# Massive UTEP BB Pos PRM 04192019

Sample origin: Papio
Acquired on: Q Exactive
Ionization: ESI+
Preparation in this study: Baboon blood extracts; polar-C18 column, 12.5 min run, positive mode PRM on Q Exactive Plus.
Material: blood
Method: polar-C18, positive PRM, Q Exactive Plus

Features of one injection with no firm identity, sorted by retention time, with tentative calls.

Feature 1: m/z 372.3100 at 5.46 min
{67.0548, 39} C5H7+
{81.0702, 38} C6H9+
{86.0968, 78} C5H12N+
{93.0700, 36} C7H9+
{95.0857, 38} C7H11+
{107.0491, 35} C7H7O+
{132.1021, 40} C6H14NO2+
{145.1011, 31} C11H13+
{163.1113, 32} C11H15O+
{354.2262, 100}
What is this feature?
Tentative composition C21H42NO4+. A better scan would help confirm this.

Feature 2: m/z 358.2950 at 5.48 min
{67.0548, 52} C5H7+
{81.0703, 91} C6H9+
{93.0703, 53} C7H9+
{95.0858, 100} C7H11+
{107.0857, 63} C8H11+
{109.1012, 61} C8H13+
{119.0857, 56} C9H11+
{121.1011, 44} C9H13+
{133.1010, 48} C10H13+
{135.1169, 45} C10H15+
Identity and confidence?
Tentative composition C20H40NO4+. A better scan would help confirm this.

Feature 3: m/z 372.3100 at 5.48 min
{67.0549, 26} C5H7+
{81.0702, 28} C6H9+
{86.0968, 68} C5H12N+
{107.0496, 29} C7H7O+
{121.1010, 21} C9H13+
{132.1017, 38} C6H14NO2+
{145.1011, 27} C11H13+
{163.1115, 22} C11H15O+
{173.0956, 22} C12H13O+
{354.2267, 100}
What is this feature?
Tentative composition C21H42NO4+. A better scan would help confirm this.

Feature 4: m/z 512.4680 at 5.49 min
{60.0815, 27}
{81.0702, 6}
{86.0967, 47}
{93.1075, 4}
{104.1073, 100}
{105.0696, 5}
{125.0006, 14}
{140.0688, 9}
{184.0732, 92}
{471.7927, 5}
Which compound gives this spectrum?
Small ions: 104.1073 C5H14NO+, 86.0967 C5H12N+, 81.0702 C6H9+, 60.0815 C3H10N+. Commonly read as 104.1073 (choline), though other structures fit.

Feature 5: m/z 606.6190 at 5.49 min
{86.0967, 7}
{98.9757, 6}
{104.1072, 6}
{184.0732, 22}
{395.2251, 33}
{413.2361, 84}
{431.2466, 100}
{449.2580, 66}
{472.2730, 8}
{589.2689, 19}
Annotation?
Small ions: 104.1072 C5H14NO+, 86.0967 C5H12N+.

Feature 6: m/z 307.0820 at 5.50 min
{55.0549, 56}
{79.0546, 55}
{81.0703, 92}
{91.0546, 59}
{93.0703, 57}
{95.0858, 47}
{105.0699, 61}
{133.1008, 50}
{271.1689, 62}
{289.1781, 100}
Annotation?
Small ions: 95.0858 C7H11+, 93.0703 C7H9+, 91.0546 C7H7+, 81.0703 C6H9+, 79.0546 C6H7+, 55.0549 C4H7+. Commonly read as 91.0546 (benzyl or tropylium), though other structures fit.

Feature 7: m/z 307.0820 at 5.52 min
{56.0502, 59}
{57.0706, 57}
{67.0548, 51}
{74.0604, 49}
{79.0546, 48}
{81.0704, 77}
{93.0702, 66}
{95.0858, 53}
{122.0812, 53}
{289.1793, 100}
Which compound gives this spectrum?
Small ions: 122.0812 C4H12NO3+, 95.0858 C7H11+, 93.0702 C7H9+, 81.0704 C6H9+, 79.0546 C6H7+, 74.0604 C3H8NO+, 67.0548 C5H7+, 57.0706 C4H9+, 56.0502 C3H6N+.

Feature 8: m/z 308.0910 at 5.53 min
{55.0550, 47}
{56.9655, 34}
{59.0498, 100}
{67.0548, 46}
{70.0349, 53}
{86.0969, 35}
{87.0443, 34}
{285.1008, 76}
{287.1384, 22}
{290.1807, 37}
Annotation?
Small ions: 87.0443 C4H7O2+, 86.0969 C5H12N+, 67.0548 C5H7+, 59.0498 C3H7O+, 55.0550 C4H7+.

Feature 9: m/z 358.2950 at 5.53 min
{67.0548, 52} C5H7+
{81.0704, 96} C6H9+
{93.0702, 61} C7H9+
{95.0858, 100} C7H11+
{105.0701, 51} C8H9+
{107.0857, 61} C8H11+
{109.1014, 56} C8H13+
{119.0855, 48} C9H11+
{121.1012, 53} C9H13+
{135.1168, 48} C10H15+
Identity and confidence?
Tentative composition C20H40NO4+. A better scan would help confirm this.

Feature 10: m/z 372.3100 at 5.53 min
{67.0547, 58} C5H7+
{79.0546, 40} C6H7+
{81.0703, 53} C6H9+
{86.0970, 65} C5H12N+
{91.0545, 39} C7H7+
{93.0701, 55} C7H9+
{95.0858, 47} C7H11+
{119.0854, 38} C9H11+
{132.1014, 35} C6H14NO2+
{354.2275, 100}
What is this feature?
Tentative composition C21H42NO4+. A better scan would help confirm this.

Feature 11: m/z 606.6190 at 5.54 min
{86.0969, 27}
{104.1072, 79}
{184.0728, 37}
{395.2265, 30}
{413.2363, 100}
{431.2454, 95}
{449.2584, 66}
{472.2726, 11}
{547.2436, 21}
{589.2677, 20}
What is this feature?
Small ions: 104.1072 C5H14NO+, 86.0969 C5H12N+. Commonly read as 104.1072 (choline), though other structures fit.

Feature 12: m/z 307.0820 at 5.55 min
{57.0705, 48} C4H9+
{67.0548, 39} C5H7+
{71.0860, 41}
{81.0702, 66} C6H9+
{91.0544, 39} C7H7+
{93.0703, 43} C7H9+
{95.0857, 47} C7H11+
{107.0860, 38} C8H11+
{151.1115, 46}
{289.1792, 100}
Which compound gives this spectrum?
Tentative composition C15H15O7+. The call may need more than this one scan.

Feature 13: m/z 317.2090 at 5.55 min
{67.0548, 38} C5H7+
{69.0705, 37} C5H9+
{81.0703, 51} C6H9+
{83.0860, 45} C6H11+
{93.0702, 42} C7H9+
{95.0859, 82} C7H11+
{109.1014, 47} C8H13+
{175.1480, 100} C13H19+
{193.1586, 92} C13H21O+
{257.1738, 53}
Which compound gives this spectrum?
C20H29O3+; most likely C20H28O3 as [M+H]+. No structure assigned. A better scan would help confirm this.

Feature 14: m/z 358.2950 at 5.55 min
{81.0703, 98} C6H9+
{93.0702, 62} C7H9+
{95.0859, 100} C7H11+
{96.0892, 43}
{105.0701, 49} C8H9+
{107.0856, 73} C8H11+
{109.1013, 51} C8H13+
{119.0855, 47} C9H11+
{121.1013, 62} C9H13+
{135.1167, 58} C10H15+
Which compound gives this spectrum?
Tentative composition C20H40NO4+. A better scan would help confirm this.

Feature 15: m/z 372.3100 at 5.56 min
{67.0548, 19} C5H7+
{81.0704, 23} C6H9+
{95.0859, 20} C7H11+
{105.0701, 16} C8H9+
{107.0856, 17} C8H11+
{119.0855, 19} C9H11+
{133.1010, 14} C10H13+
{145.1014, 18} C11H13+
{159.1170, 14} C12H15+
{355.2627, 100}
What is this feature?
Composition C21H42NO4+; not identified further. A better scan would help confirm this.
